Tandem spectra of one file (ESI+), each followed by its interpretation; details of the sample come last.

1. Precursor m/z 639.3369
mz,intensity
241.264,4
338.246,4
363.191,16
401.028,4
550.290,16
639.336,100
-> Ion formula probably C32H48N4NaO8+. RT 293 s.
Peaks: m/z 241.264 C15H33N2+; m/z 639.336 precursor

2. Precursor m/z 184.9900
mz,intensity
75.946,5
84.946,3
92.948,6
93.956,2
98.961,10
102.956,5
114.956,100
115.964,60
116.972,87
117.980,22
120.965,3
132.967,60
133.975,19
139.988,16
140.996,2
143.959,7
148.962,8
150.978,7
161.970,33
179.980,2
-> Likely inorganic or metal-containing ion. RT 463 s.

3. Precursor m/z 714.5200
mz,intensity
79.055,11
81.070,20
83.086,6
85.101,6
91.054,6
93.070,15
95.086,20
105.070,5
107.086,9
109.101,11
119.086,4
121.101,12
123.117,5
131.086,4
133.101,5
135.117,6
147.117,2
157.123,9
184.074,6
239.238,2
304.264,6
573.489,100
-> Low-mass fragments fit 157.123 C9H17O2+, 135.117 C10H15+, 133.101 C10H13+, 121.101 C9H13+, 109.101 C8H13+, 107.086 C8H11+, 105.070 C8H9+, 95.086 C7H11+, 93.070 C7H9+, 91.054 C7H7+, 85.101 C6H13+, 83.086 C6H11+, 81.070 C6H9+, 79.055 C6H7+. Formula candidates: C39H72NO10+, score 0.13. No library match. RT 321 s.

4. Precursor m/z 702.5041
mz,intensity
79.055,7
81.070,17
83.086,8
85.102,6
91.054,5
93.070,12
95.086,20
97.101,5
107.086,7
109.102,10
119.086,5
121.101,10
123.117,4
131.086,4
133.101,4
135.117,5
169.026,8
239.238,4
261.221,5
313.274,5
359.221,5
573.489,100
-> Tentatively CCC=CCC=CCC=CCCCCCCCC(=O)OC(COC(=O)CCCCCCCCCCCCCCC)COP(=O)(O)OC or a related isomer (C38H69O8P, [M+NH4]+). Likely class: Glycerophospholipids. RT 422 s.
Peaks: m/z 79.055 C6H7+; m/z 81.070 C6H9+; m/z 83.086 C6H11+; m/z 85.102 C6H13+; m/z 91.054 C7H7+; m/z 93.070 C7H9+; m/z 95.086 C7H11+; m/z 97.101 C7H13+; m/z 107.086 C8H11+; m/z 109.102 C8H13+; m/z 119.086 C9H11+; m/z 121.101 C9H13+; m/z 123.117 C9H15+; m/z 133.101 C10H13+; m/z 135.117 C10H15+; m/z 169.026 C4H10O5P+; m/z 239.238 C16H31O+; m/z 261.221 C18H29O+; m/z 313.274 C19H37O3+; m/z 573.489 C37H65O4+
Chance of each structure for C38H69O8P [M+NH4]+: CCC=CCC=CCC=CCCCCCCCC(=O)OC(COC(=O)CCCCCCCCCCCCCCC)COP(=O)(O)OC: 62%; CCC=CCC=CCC=CCCCCCCCC(=O)OCC(COP(=O)(O)OC)OC(=O)CCCCCCCCCCCCCCC (in silico): 4%; not listed: 34%

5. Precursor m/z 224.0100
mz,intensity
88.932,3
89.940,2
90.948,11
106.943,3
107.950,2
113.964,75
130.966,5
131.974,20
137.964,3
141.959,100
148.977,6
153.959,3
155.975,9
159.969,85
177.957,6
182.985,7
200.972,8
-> Likely inorganic or metal-containing ion. RT 468 s.

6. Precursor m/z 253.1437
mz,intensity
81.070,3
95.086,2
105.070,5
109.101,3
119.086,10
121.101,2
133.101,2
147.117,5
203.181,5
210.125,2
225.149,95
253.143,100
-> C14H21O4+; most likely C14H20O4 as [M+H]+. No structure assigned. RT 282 s.
Peaks: m/z 105.070 C8H9+; m/z 119.086 C9H11+; m/z 147.117 C11H15+; m/z 225.149 C13H21O3+; m/z 253.143 precursor

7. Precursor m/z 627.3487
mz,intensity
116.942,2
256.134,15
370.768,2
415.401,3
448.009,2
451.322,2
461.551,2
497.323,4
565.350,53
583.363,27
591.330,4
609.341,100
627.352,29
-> Formula candidates: C31H51N2O11+, score 0.39. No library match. RT 319 s.

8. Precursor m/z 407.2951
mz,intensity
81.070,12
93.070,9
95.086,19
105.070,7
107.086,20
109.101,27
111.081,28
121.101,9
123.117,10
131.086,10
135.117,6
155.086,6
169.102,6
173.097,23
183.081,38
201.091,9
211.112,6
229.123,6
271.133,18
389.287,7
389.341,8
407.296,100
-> Ion formula probably C28H39O2+. RT 341 s.
Peaks: m/z 81.070 C6H9+; m/z 93.070 C7H9+; m/z 95.086 C7H11+; m/z 105.070 C8H9+; m/z 107.086 C8H11+; m/z 109.101 C8H13+; m/z 111.081 C7H11O+; m/z 121.101 C9H13+; m/z 123.117 C9H15+; m/z 131.086 C10H11+; m/z 135.117 C10H15+; m/z 155.086 C12H11+; m/z 169.102 C13H13+; m/z 173.097 C12H13O+; m/z 183.081 C13H11O+; m/z 201.091 C13H13O2+; m/z 211.112 C15H15O+; m/z 229.123 C15H17O2+; m/z 389.287 C28H37O+; m/z 407.296 precursor

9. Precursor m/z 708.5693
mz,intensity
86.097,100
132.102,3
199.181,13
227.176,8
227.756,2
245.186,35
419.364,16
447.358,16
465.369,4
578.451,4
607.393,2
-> Low-mass fragments fit 86.097 C5H12N+. Commonly read as 86.097 (leucine or isoleucine immonium), though other structures fit. Formula candidates: C44H74N3O4+, score 0.13. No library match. RT 351 s.

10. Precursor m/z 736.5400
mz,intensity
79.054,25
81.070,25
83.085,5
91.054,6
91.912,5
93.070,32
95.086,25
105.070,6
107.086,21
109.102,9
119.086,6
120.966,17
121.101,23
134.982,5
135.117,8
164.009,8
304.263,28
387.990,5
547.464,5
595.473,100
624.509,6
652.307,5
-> Low-mass fragments fit 135.117 C10H15+, 121.101 C9H13+, 119.086 C9H11+, 109.102 C8H13+, 107.086 C8H11+, 105.070 C8H9+, 95.086 C7H11+, 93.070 C7H9+, 91.054 C7H7+, 81.070 C6H9+, 79.054 C6H7+. No formula scored well. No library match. RT 460 s.

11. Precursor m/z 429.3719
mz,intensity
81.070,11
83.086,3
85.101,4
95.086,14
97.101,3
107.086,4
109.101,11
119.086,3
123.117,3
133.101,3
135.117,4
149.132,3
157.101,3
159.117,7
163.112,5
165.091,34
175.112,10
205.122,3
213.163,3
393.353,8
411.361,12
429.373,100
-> Tentatively CCC(CCC(C)C1CCC2C3C(=O)C=C4CC(O)CCC4(C)C3CCC12C)C(C)C or a related isomer (C29H48O2, [M+H]+). Likely class: Steroids and steroid derivatives. RT 379 s.
Peaks: m/z 81.070 C6H9+; m/z 83.086 C6H11+; m/z 85.101 C6H13+; m/z 95.086 C7H11+; m/z 97.101 C7H13+; m/z 107.086 C8H11+; m/z 109.101 C8H13+; m/z 119.086 C9H11+; m/z 123.117 C9H15+; m/z 133.101 C10H13+; m/z 135.117 C10H15+; m/z 149.132 C11H17+; m/z 157.101 C12H13+; m/z 159.117 C12H15+; m/z 163.112 C11H15O+; m/z 165.091 C10H13O2+; m/z 175.112 C12H15O+; m/z 205.122 C13H17O2+; m/z 213.163 C16H21+; m/z 393.353 C29H45+; m/z 411.361 C29H47O+; m/z 429.373 precursor
Chance of each structure for C29H48O2 [M+H]+: CCC(CCC(C)C1CCC2C3C(=O)C=C4CC(O)CCC4(C)C3CCC12C)C(C)C: 36%; Stigmastane-3,6-dione, CCC(CCC(C)C1CCC2C3CC(=O)C4CC(=O)CCC4(C)C3CCC12C)C(C)C: 5%; CCC(CCC(C)C1CCC2C3C(C=O)=C4CC(O)CCC4(C)C3CCC12C)C(C)C: 5%; CCC(CCC(C)C1CCC2C3C(=O)C(=O)C4CCCCC4(C)C3CCC12C)C(C)C: 4%; CC(C)C(CCO)CCC(C)C1CCC2C3C(=O)C=C4CCCCC4(C)C3CCC12C: 3%; not listed: 47%

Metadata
Species: Cucumis melo
Acquired on: Q Exactive
Material: root
Treatment: Pseudomonas 1606
Project: bacterized plants
Tags: Bacterized plants
